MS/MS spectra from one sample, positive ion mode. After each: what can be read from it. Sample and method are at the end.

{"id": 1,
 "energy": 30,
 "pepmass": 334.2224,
 "peaks": [[215.902, 29], [169.085, 39, "C9H13O3+"], [131.069, 26, "C6H11O3+"], [123.081, 37, "C8H11O+"], [113.059, 62, "C6H9O2+"], [111.081, 36, "C7H11O+"], [101.059, 78, "C5H9O2+"], [99.044, 37, "C5H7O2+"], [97.065, 100, "C6H9O+"], [69.070, 48, "C5H9+"]]}
Result: Likely formula C16H28O6 ([M+NH4]+, ion C16H32NO6+). The spectrum may be mixed. RT 135 s.

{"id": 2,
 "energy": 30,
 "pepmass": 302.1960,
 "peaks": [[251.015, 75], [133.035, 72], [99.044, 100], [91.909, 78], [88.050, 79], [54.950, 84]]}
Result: Tentative composition C15H28NO5+. A better scan would help confirm this. The spectrum may be mixed. RT 135 s.

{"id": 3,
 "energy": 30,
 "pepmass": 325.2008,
 "peaks": [[197.855, 65], [123.080, 78, "C8H11O+"], [121.101, 100, "C9H13+"], [109.101, 71, "C8H13+"], [100.049, 63], [51.034, 70]]}
Result: Tentative composition C18H29O5+. A better scan would help confirm this. The spectrum may be mixed. RT 135 s.

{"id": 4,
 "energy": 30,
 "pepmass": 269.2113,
 "peaks": [[138.113, 48], [137.133, 62, "C10H17+"], [123.117, 71, "C9H15+"], [123.081, 53, "C8H11O+"], [121.101, 49, "C9H13+"], [113.061, 52], [109.101, 100, "C8H13+"], [69.070, 49, "C5H9+"]]}
Result: Tentative composition C16H29O3+. The spectrum may be mixed. RT 136 s.

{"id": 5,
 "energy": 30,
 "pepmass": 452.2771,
 "peaks": [[311.258, 100, "C19H35O3+"], [135.152, 31], [133.086, 33, "C6H13O3+"], [120.055, 29], [99.044, 42, "C5H7O2+"], [92.062, 28], [56.055, 36]]}
Result: A weak lead: LPE 16:1, C21H42NO7P, [M+H]+. The spectrum may be mixed. RT 136 s.

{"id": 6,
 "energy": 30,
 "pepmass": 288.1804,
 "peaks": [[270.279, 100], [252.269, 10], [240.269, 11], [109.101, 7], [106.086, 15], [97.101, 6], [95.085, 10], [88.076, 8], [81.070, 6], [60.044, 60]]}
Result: Tentative composition C14H26NO5+. A better scan would help confirm this. Much of the strong signal is not assigned to this ion. The spectrum may be mixed. RT 136 s.

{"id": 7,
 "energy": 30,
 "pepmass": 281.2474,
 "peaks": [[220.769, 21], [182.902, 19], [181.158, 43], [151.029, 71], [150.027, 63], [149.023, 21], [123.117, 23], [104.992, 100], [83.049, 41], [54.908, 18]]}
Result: Tentative composition C18H33O2+. A better scan would help confirm this. Much of the strong signal is not assigned to this ion. The spectrum may be mixed. RT 136 s.

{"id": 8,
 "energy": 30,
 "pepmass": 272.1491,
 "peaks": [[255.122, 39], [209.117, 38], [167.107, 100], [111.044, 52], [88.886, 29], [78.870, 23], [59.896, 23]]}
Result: Composition C13H22NO5+; not identified further. A better scan would help confirm this. RT 136 s.

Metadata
Instrument: Thermo Orbitrap ID-X Tribrid
Method: positive mode lipidomics, C18
Run type: pooled QC
Sample: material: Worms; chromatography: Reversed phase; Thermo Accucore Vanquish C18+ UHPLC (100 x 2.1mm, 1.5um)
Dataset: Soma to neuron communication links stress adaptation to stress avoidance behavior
